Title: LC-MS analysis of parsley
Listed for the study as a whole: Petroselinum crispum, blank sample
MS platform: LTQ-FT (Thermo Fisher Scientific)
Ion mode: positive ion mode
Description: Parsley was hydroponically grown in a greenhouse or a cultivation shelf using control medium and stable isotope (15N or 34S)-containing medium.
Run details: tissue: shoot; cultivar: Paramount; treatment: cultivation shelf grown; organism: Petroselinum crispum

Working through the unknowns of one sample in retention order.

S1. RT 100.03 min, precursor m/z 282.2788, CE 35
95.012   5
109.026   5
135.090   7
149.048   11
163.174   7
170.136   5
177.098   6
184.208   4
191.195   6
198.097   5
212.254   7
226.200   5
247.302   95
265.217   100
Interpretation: Best ion formula, uncertain: C18H36NO+. Much of the strong signal is not assigned to this ion.

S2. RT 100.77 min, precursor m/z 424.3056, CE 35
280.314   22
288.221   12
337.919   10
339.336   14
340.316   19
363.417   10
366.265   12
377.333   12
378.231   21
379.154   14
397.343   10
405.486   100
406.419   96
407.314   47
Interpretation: Best ion formula, uncertain: C24H42NO5+. Much of the strong signal is not assigned to this ion.

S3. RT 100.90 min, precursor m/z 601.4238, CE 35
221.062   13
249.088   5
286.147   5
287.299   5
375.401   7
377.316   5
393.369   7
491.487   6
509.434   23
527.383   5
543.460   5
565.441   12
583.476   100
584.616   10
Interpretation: Best ion formula, uncertain: C40H57O4+. A better scan would help confirm this. Much of the strong signal is not assigned to this ion.

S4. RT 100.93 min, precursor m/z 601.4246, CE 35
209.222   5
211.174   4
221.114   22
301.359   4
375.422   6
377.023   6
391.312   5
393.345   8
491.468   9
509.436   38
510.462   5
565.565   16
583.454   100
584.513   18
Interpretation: Best ion formula, uncertain: C40H57O4+. Much of the strong signal is not assigned to this ion.

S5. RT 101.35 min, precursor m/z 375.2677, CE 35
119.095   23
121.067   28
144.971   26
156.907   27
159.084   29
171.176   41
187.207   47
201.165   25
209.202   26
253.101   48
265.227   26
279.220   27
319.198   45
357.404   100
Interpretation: No annotation.

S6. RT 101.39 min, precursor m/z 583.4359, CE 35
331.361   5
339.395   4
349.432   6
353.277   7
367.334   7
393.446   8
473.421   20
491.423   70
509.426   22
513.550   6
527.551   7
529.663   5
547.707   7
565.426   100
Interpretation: Best ion formula, uncertain: C37H59O5+.
Fragment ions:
  491.423: C35H55O+ (loss of C2H4O4)
  565.426: C37H57O4+ (loss of H2O)

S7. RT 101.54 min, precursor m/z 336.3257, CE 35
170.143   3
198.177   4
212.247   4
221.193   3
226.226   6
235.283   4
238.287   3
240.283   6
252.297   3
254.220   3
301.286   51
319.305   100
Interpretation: Best ion formula, uncertain: C22H42NO+. A better scan would help confirm this. Much of the strong signal is not assigned to this ion.

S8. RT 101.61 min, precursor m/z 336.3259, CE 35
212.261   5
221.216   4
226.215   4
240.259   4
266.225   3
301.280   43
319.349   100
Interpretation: Best ion formula, uncertain: C22H42NO+. A better scan would help confirm this. Much of the strong signal is not assigned to this ion.
